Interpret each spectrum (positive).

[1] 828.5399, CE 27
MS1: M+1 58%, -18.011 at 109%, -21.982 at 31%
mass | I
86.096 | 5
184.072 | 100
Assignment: Likely the lipid PC 36:5;O3 (C44H78NO11P, [M+H]+). (p = 0.77). Elutes at 4.8 min.
Assigned peaks: m/z 184.072 C5H15NO4P+; m/z 86.096 C5H12N+

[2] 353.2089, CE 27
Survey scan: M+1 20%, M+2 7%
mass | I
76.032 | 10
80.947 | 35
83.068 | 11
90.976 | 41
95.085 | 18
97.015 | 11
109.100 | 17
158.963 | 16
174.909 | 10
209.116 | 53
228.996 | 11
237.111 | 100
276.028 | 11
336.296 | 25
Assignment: Ion formula C18H34KO4+; adduct and structure open. This ion alone may not settle the call. Some main peaks are unassigned, so the spectrum may be mixed. Elutes at 4.8 min.

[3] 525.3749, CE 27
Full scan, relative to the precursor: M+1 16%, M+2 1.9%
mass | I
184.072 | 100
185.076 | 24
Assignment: Ion formula C26H55NO7P+; adduct and structure open. The selected precursor is its M+1 isotope peak. (p = 0.98). Elutes at 4.9 min.

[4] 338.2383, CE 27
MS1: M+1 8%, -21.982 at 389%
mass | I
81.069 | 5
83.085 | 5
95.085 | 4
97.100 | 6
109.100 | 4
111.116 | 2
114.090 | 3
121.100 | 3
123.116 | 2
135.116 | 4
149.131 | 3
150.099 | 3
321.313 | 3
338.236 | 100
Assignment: Low-mass fragments fit 135.116 C10H15+, 123.116 C9H15+, 121.100 C9H13+, 114.090 C6H12NO+, 111.116 C8H15+, 109.100 C8H13+, 97.100 C7H13+, 95.085 C7H11+, 83.085 C6H11+, 81.069 C6H9+. Elutes at 5.0 min.

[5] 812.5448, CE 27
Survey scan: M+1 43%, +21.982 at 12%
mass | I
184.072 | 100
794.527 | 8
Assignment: Tentative composition C44H79NO10P+. (p = 0.70). Elutes at 4.8 min.
Assigned peaks: m/z 794.527 C44H77NO9P+ (loss of H2O); m/z 184.072 C5H15NO4P+

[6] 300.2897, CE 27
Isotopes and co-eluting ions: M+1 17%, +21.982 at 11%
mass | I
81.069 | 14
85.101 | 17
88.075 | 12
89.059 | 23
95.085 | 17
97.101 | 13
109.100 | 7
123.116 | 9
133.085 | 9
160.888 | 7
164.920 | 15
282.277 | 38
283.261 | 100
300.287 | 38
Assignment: Likely Palmitoylethanolamide, CCCCCCCCCCCCCCCC(=O)NCCO or a close isomer (C18H37NO2, [M+H]+). (p = 0.73). Elutes at 4.8 min.
Assigned peaks: m/z 300.287 precursor; m/z 283.261 C18H35O2+ (loss of NH3); m/z 282.277 C18H36NO+ (loss of H2O); m/z 123.116 C9H15+; m/z 109.100 C8H13+; m/z 97.101 C7H13+; m/z 95.085 C7H11+; m/z 88.075 C4H10NO+; m/z 85.101 C6H13+; m/z 81.069 C6H9+
Possible structures for C18H37NO2 [M+H]+ (probability): Palmitoylethanolamide, CCCCCCCCCCCCCCCC(=O)NCCO: 0.73; 2-aminoethyl hexadecanoate, CCCCCCCCCCCCCCCC(=O)OCCN: 0.04; other: 0.23

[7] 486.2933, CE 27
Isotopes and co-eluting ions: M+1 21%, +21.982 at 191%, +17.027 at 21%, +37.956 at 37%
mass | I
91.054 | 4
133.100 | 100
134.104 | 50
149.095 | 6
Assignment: Tentatively CCCc1ccc(C2OC(C(O)CO)C3OC(c4ccc(CCC)cc4)OC(CCC)C3O2)cc1 (C29H40O6, [M+H]+). Class: Benzene and substituted derivatives. The selected precursor is its M+1 isotope peak. (p = 0.69). Elutes at 4.8 min.

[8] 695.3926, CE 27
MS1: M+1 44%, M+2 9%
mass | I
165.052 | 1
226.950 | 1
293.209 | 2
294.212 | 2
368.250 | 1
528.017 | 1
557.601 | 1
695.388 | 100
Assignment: Ion formula C39H60KO8+; adduct and structure open. This ion alone may not settle the call. Elutes at 4.8 min.

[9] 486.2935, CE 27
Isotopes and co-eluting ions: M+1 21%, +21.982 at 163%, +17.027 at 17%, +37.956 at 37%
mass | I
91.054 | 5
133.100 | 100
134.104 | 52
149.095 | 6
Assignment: Tentatively CCCc1ccc(C2OC(C(O)CO)C3OC(c4ccc(CCC)cc4)OC(CCC)C3O2)cc1 (C29H40O6, [M+H]+). Class: Benzene and substituted derivatives. The selected precursor is its M+1 isotope peak. (p = 0.69). Elutes at 4.9 min.

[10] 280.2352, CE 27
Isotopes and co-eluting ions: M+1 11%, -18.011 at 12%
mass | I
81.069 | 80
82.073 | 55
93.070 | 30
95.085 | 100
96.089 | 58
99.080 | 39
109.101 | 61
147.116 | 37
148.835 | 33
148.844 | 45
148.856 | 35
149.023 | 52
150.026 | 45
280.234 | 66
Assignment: Ion formula C18H31O2+; adduct and structure open. The selected precursor is its M+1 isotope peak. Elutes at 4.8 min.

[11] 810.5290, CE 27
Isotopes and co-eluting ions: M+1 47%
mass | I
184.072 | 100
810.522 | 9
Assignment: Likely formula C44H76NO10P ([M+H]+, ion C44H77NO10P+). (p = 0.89). Elutes at 4.8 min.
Assigned peaks: m/z 810.522 precursor; m/z 184.072 C5H15NO4P+
Possible structures (probability): CCCCCCCCCCCCCCCC(=O)OCC(COP(=O)([O-])OCC[N+](C)(C)C)OC(=O)CCCC=CCC1C=CC(=O)C1=CC1OC1CCCCC as [M+H]+: 0.04; CCCCCC=CC=CC(=O)CCCCCCCC(=O)OC(COC(=O)CCCCCCCCc1oc(CCC)c(C)c1C)COP(=O)(O)OCC[N+](C)(C)C as [M+H]+: 0.03; CCC=CCC(O)C=CC=CCCCCCCCC(=O)OC(COC(=O)CCCCCCCCc1oc(CCC)c(C)c1C)COP(=O)(O)OCC[N+](C)(C)C as [M+H]+: 0.03; CCC=CCC(O)C=CC=CCCCCCCCC(=O)OCC(COP(=O)(O)OCC[N+](C)(C)C)OC(=O)CCCCCCCCc1oc(CCC)c(C)c1C as [M+H]+: 0.03; other: 0.87

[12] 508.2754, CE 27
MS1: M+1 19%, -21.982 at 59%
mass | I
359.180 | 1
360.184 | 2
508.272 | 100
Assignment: Tentative composition C29H40NaO6+. The selected precursor is its M+1 isotope peak. (p = 0.84). Elutes at 4.8 min.

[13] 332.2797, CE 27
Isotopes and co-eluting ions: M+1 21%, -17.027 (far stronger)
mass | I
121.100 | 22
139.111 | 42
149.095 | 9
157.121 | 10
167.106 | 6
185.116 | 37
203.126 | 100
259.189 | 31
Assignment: [M+NH4]+ of C18H34O4, probably Dibutyl sebacate, CCCCOC(=O)CCCCCCCCC(=O)OCCCC. (p = 0.76). Elutes at 4.9 min.
Assigned peaks: m/z 259.189 C14H27O4+ (piece *OC(=O)CCCCCCCCC(=O)OCCCC); m/z 203.126 C10H19O4+; m/z 167.106 C10H15O2+; m/z 157.121 C9H17O2+ (piece *CCCCC(=O)OCCCC); m/z 149.095 C10H13O+; m/z 139.111 C9H15O+; m/z 121.100 C9H13+
Possible structures for C18H34O4 [M+NH4]+ (probability): Dibutyl sebacate, CCCCOC(=O)CCCCCCCCC(=O)OCCCC: 0.76; 1-O-butyl 10-O-(2-methylpropyl) decanedioate, CCCCOC(=O)CCCCCCCCC(=O)OCC(C)C: 0.03; other: 0.21

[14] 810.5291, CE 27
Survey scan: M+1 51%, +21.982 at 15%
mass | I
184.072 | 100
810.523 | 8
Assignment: Likely formula C44H76NO10P ([M+H]+, ion C44H77NO10P+). (p = 0.89). Elutes at 4.9 min.
Assigned peaks: m/z 810.523 precursor; m/z 184.072 C5H15NO4P+
Possible structures (probability): CCCCCCCCCCCCCCCC(=O)OCC(COP(=O)([O-])OCC[N+](C)(C)C)OC(=O)CCCC=CCC1C=CC(=O)C1=CC1OC1CCCCC as [M+H]+: 0.04; CCCCCC=CC=CC(=O)CCCCCCCC(=O)OC(COC(=O)CCCCCCCCc1oc(CCC)c(C)c1C)COP(=O)(O)OCC[N+](C)(C)C as [M+H]+: 0.03; CCC=CCC(O)C=CC=CCCCCCCCC(=O)OC(COC(=O)CCCCCCCCc1oc(CCC)c(C)c1C)COP(=O)(O)OCC[N+](C)(C)C as [M+H]+: 0.03; CCC=CCC(O)C=CC=CCCCCCCCC(=O)OCC(COP(=O)(O)OCC[N+](C)(C)C)OC(=O)CCCCCCCCc1oc(CCC)c(C)c1C as [M+H]+: 0.03; other: 0.87

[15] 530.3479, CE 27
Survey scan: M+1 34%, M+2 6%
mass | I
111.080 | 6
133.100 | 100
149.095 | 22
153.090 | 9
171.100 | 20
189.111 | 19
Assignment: Likely formula C31H44O6 ([M+NH4]+, ion C31H48NO6+). Class: Benzene and substituted derivatives. (p = 0.88). Elutes at 4.8 min.
Assigned peaks: m/z 189.111 C9H17O4+; m/z 171.100 C9H15O3+; m/z 153.090 C9H13O2+; m/z 149.095 C10H13O+; m/z 133.100 C10H13+; m/z 111.080 C7H11O+

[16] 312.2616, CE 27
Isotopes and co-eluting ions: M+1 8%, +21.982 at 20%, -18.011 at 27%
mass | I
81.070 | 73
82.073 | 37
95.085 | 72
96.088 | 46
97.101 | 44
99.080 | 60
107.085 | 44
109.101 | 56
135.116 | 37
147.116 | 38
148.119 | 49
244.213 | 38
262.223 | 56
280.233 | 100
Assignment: Ion formula C19H35O3+; adduct and structure open. The selected precursor is its M+1 isotope peak. Elutes at 4.8 min.

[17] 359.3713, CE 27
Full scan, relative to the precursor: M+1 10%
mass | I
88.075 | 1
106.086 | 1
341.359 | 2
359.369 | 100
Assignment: Ion formula C22H48NO2+; adduct and structure open. The selected precursor is its M+1 isotope peak. Elutes at 4.8 min.

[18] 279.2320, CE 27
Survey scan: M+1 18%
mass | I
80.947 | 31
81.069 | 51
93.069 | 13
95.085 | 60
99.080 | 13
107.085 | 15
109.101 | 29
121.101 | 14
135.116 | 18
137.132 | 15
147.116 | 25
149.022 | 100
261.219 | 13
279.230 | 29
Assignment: Ion formula C18H31O2+; adduct and structure open. (p = 1.00). Elutes at 4.9 min.
Assigned peaks: m/z 279.230 precursor; m/z 261.219 C18H29O+ (loss of H2O); m/z 147.116 C11H15+; m/z 137.132 C10H17+; m/z 135.116 C10H15+; m/z 121.101 C9H13+; m/z 109.101 C8H13+; m/z 107.085 C8H11+; m/z 99.080 C6H11O+; m/z 95.085 C7H11+; m/z 93.069 C7H9+; m/z 81.069 C6H9+

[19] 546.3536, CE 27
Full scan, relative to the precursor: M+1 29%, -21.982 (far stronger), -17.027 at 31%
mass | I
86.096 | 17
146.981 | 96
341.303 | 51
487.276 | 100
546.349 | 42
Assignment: Likely the lipid LPC 18:0 (C26H54NO7P, [M+Na]+). (p = 0.73). Elutes at 4.9 min.
Assigned peaks: m/z 546.349 precursor; m/z 487.276 C23H45NaO7P+ (loss of C3H9N); m/z 341.303 C21H41O3+; m/z 146.981 C2H5NaO4P+; m/z 86.096 C5H12N+

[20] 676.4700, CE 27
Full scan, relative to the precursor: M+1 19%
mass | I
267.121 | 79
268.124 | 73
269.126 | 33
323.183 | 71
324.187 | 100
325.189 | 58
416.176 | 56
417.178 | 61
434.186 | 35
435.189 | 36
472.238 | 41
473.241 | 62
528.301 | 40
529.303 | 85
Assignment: Tentative composition C39H64NO8+. The selected precursor is its M+2 isotope peak. Elutes at 4.9 min.

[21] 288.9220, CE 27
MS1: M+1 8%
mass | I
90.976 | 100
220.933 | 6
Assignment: Reads as inorganic or metal-containing ion. (p = 0.65). Elutes at 4.8 min.

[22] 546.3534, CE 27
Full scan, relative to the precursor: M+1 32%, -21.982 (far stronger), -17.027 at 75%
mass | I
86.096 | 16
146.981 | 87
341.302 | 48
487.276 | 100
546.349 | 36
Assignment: Likely the lipid LPC 18:0 (C26H54NO7P, [M+Na]+). (p = 0.74). Elutes at 4.8 min.
Assigned peaks: m/z 546.349 precursor; m/z 487.276 C23H45NaO7P+ (loss of C3H9N); m/z 341.302 C21H41O3+; m/z 146.981 C2H5NaO4P+; m/z 86.096 C5H12N+

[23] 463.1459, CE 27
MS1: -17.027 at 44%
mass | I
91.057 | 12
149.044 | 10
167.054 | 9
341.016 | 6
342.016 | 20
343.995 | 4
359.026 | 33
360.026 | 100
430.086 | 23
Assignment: Reads as siloxane background ion. (p = 0.95). Elutes at 4.9 min.

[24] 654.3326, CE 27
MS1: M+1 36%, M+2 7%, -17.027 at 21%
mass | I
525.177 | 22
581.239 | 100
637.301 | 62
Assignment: Tentative composition C33H54NO8P2+. (p = 0.58). Elutes at 4.9 min.
Assigned peaks: m/z 637.301 C33H51O8P2+ (loss of NH3); m/z 581.239 C29H43O8P2+ (loss of C4H11N); m/z 525.177 C25H35O8P2+
Possible structures for C33H50O8P2 [M+NH4]+ (probability): CC(C)(C)c1ccc(OP2(=O)OCC3(CO2)COP(=O)(Oc2ccc(C(C)(C)C)cc2C(C)(C)C)OC3)c(C(C)(C)C)c1: 0.33; other: 0.67

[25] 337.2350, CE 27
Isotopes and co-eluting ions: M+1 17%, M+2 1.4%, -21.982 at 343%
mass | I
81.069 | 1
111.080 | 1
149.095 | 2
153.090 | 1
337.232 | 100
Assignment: [M+Na]+ of C18H34O4, probably Dibutyl sebacate, CCCCOC(=O)CCCCCCCCC(=O)OCCCC. This ion alone may not settle the call. (p = 0.83). Elutes at 4.9 min.
Assigned peaks: m/z 337.232 precursor; m/z 153.090 C9H13O2+; m/z 149.095 C10H13O+; m/z 111.080 C7H11O+; m/z 81.069 C6H9+

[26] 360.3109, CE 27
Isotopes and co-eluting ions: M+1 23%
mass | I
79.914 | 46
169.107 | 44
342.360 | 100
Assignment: Ion formula C20H42NO4+; adduct and structure open. This ion alone may not settle the call. Elutes at 4.9 min.

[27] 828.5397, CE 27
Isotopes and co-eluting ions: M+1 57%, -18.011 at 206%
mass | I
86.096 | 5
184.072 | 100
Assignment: Tentatively CCCCCC=CCC1C(=CC2OC2CCCC(=O)OC(COC(=O)CCCCCCCCCCCCCCC)COP(=O)([O-])OCC[N+](C)(C)C)C(=O)CC1O or a related isomer (C44H78NO11P, [M+H]+). Class: Glycerophospholipids. (p = 0.51). Elutes at 4.9 min.
Assigned peaks: m/z 184.072 C5H15NO4P+; m/z 86.096 C5H12N+
Possible structures for C44H78NO11P [M+H]+ (probability): CCCCCC=CCC1C(=CC2OC2CCCC(=O)OC(COC(=O)CCCCCCCCCCCCCCC)COP(=O)([O-])OCC[N+](C)(C)C)C(=O)CC1O: 0.42; CCCCCCC=CCCCCCCCC(=O)OCC(COP(=O)([O-])OCC[N+](C)(C)C)OC(=O)CCCC=CCC1C(O)CC(=O)C1C=CC(O)CCCCC: 0.04; CCCCCCC=CCCCCCCCC(=O)OC(COC(=O)CCCC=CCC1C(O)CC(=O)C1C=CC(O)CCCCC)COP(=O)([O-])OCC[N+](C)(C)C: 0.04; other: 0.50

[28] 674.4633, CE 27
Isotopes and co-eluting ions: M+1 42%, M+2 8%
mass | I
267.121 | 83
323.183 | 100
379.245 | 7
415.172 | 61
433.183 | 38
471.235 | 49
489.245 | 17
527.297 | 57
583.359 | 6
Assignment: [M+NH4]+ of C39H60O8, probably CC(C)(C)c1cc(CCC(=O)OCC(CO)(CO)COC(=O)CCc2cc(C(C)(C)C)c(O)c(C(C)(C)C)c2)cc(C(C)(C)C)c1O. (p = 0.76). Elutes at 4.8 min.
Assigned peaks: m/z 489.245 C27H37O8+; m/z 433.183 C23H29O8+; m/z 379.245 C22H35O5+; m/z 323.183 C18H27O5+; m/z 267.121 C14H19O5+
Possible structures for C39H60O8 [M+NH4]+ (probability): CC(C)(C)c1cc(CCC(=O)OCC(CO)(CO)COC(=O)CCc2cc(C(C)(C)C)c(O)c(C(C)(C)C)c2)cc(C(C)(C)C)c1O: 0.76; other: 0.24

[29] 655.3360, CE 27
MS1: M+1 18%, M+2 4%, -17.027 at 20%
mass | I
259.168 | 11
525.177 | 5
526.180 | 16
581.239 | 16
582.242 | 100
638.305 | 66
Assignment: Neutral losses: NH3 to 638.305. Tentative formulas, best first: C37H48N2NaO7+ (score 0.09, explains 79%). Elutes at 4.9 min.

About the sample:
Organism: Helicoverpa armigera
Mass spectrometer: Thermo Fusion Tribrid Orbitrap
Study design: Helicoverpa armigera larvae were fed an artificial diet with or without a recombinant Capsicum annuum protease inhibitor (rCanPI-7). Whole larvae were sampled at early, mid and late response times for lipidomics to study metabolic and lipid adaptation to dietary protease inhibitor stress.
Treatment: artificial diet (control)
Medium: artificial diet
Time: early response (0.5-6 h)
Material: whole larvae
Method: positive mode
Data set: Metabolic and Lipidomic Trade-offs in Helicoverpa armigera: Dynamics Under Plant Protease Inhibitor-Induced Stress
